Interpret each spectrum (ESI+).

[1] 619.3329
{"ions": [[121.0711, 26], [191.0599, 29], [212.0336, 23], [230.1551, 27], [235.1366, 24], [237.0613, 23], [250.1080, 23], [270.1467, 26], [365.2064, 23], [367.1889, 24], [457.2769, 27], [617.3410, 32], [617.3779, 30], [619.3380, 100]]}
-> Losses from the precursor: C6H10O5 to 457.2769. Ion formula probably C28H52NaO13+. Another ion of the same compound would help confirm this. tR 268 s.

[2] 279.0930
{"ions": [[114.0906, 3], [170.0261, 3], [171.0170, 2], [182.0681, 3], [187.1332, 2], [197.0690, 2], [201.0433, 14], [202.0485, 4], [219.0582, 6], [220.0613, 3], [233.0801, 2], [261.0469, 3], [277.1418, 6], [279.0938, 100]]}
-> Composition C18H16OP+; not identified further. A better scan would help confirm this. tR 269 s.

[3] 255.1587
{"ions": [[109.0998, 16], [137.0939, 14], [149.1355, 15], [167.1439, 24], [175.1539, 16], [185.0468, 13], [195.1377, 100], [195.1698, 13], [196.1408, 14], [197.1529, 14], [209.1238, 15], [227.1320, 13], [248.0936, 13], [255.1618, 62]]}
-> Losses from the precursor: C2H4O2 to 195.1377, C6H10O4 to 109.0998. Ion formula probably C14H23O4+. A better scan would help confirm this. tR 269 s.

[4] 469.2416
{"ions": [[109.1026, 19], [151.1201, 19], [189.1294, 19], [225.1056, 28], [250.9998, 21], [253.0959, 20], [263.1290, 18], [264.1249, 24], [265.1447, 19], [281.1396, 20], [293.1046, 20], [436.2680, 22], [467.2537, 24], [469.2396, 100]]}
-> Ion formula probably C22H38NaO9+. Another ion of the same compound would help confirm this. tR 270 s.

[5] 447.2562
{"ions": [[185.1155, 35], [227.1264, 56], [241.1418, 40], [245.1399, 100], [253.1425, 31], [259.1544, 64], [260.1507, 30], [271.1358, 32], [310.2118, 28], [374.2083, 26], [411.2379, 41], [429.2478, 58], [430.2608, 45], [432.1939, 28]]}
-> Losses from the precursor: H2O to 429.2478, 2 H2O to 411.2379. Ion formula probably C22H39O9+. tR 270 s.

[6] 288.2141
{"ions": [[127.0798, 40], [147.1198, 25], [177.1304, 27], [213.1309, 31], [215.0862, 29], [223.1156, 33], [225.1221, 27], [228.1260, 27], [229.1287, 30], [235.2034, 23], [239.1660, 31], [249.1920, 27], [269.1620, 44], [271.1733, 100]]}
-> Ion formula probably C15H30NO4+. A better scan would help confirm this. Much of the strong signal is not assigned to this ion. tR 271 s.

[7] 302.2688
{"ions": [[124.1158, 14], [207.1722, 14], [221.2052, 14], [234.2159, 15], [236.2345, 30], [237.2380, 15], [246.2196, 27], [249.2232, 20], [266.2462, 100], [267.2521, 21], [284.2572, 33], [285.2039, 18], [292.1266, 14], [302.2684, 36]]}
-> Losses from the precursor: H2O to 284.2572, 2 H2O to 266.2462. Ion formula probably C17H36NO3+. tR 271 s.

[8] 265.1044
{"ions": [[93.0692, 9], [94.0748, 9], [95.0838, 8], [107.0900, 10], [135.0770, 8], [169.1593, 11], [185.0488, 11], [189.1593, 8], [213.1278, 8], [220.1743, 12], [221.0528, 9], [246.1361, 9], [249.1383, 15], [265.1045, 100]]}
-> Ion formula probably C12H18NaO5+. Another ion of the same compound would help confirm this. tR 272 s.

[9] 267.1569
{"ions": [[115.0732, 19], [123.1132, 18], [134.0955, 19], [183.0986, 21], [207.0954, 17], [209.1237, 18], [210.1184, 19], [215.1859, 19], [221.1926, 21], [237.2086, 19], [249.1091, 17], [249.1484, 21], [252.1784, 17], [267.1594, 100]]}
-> Losses from the precursor: H2O to 249.1484. Ion formula probably C15H23O4+. A better scan would help confirm this. Much of the strong signal is not assigned to this ion. tR 274 s.

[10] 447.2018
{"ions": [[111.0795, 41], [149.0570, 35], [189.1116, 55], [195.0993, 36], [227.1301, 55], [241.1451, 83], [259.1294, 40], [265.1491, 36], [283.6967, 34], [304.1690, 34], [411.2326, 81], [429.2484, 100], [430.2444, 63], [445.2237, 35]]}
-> Ion formula probably C24H31O8+. A better scan would help confirm this. Much of the strong signal is not assigned to this ion. tR 274 s.

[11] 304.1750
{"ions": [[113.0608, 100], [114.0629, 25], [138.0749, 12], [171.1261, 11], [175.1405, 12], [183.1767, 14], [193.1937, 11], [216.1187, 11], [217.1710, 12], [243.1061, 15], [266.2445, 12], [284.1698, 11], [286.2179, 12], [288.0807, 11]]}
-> Ion formula probably C14H26NO6+. A better scan would help confirm this. Much of the strong signal is not assigned to this ion. tR 275 s.

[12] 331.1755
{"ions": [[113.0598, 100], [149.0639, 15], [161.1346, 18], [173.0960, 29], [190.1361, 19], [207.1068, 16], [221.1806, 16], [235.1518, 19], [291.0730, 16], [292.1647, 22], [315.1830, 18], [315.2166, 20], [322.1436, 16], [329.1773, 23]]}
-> Ion formula probably C16H27O7+. Another ion of the same compound would help confirm this. Much of the strong signal is not assigned to this ion. tR 276 s.

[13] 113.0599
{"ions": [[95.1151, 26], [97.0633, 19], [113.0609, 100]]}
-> Ion formula probably C6H9O2+. May be an in-source fragment. tR 276 s.

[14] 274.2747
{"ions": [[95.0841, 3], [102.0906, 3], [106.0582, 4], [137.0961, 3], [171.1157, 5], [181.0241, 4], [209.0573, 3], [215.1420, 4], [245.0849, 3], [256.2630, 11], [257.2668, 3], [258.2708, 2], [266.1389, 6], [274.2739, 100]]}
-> Losses from the precursor: H2O to 256.2630. Ion formula probably C16H36NO2+. tR 279 s.

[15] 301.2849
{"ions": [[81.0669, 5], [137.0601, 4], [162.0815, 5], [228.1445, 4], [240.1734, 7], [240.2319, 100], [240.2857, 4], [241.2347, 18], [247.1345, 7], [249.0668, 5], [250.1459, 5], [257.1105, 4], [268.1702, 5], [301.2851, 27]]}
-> Ion C17H37N2O2+, likely [M+H]+ of C17H36N2O2; structure open. A better scan would help confirm this. Confidence 0.90. tR 280 s.
Candidates for C17H36N2O2 [M+H]+, with the chance of each: 45% lauramidopropyl dimethylamine oxide, CCCCCCCCCCCC(=O)NCCC[N+](C)(C)[O-]; 55% other

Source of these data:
Organism: Homo sapiens
Instrument: maXis
Time: Week 8
Method: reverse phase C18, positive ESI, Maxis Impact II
Material: skin swab, lower back
Clinical group: healthy
Title: Lululemon clothes study
Keywords: clothes, beauty
